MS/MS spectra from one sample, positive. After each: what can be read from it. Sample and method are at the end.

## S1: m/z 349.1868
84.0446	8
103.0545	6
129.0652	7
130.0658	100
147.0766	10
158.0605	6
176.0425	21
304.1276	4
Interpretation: Small ions: 147.0766 C5H11N2O3+, 130.0658 C9H8N+, 103.0545 C8H7+, 84.0446 C4H6NO+. Retention 463 s.

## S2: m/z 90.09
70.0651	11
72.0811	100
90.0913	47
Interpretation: Small ions: 72.0811 C4H10N+. Retention 459 s.

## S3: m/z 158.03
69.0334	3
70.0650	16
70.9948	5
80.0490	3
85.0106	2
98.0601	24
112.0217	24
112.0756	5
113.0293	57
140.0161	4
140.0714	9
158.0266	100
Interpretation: Not annotated. Retention 460 s.

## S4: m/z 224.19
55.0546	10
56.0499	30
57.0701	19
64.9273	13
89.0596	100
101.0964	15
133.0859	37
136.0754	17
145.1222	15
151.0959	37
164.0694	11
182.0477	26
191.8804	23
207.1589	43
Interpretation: No annotation. Retention 465 s.

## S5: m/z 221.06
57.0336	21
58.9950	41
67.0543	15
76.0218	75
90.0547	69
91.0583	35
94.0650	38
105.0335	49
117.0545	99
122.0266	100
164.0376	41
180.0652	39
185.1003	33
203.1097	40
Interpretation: Small ions: 117.0545 C5H9O3+, 94.0650 C6H8N+, 90.0547 C3H8NO2+, 67.0543 C5H7+, 57.0336 C3H5O+. Retention 461 s.

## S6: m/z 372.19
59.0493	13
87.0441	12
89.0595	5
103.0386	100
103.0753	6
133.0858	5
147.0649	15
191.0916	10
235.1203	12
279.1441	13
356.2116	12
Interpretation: Small ions: 133.0858 C6H13O3+, 103.0753 C5H11O2+, 103.0386 C4H7O3+, 87.0441 C4H7O2+, 59.0493 C3H7O+. Retention 462 s.

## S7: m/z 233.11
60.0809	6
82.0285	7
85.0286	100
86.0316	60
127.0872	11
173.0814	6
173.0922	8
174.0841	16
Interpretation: Small ions: 60.0809 C3H10N+. Retention 464 s.

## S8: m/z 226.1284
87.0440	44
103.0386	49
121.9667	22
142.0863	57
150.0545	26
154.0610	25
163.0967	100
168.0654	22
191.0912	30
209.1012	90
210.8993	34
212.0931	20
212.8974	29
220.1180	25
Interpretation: Small ions: 163.0967 C7H15O4+, 154.0610 C6H8N3O2+. Retention 461 s.

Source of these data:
Organism: Homo sapiens
Instrument: Q Exactive
This injection: method: pHILIC, Q Exactive, positive mode MS/MS; material: urine; clinical group: resistant hypertension patients; smoking: NonSmoker; extract: chloroform/methanol/water (1:3:1)
Data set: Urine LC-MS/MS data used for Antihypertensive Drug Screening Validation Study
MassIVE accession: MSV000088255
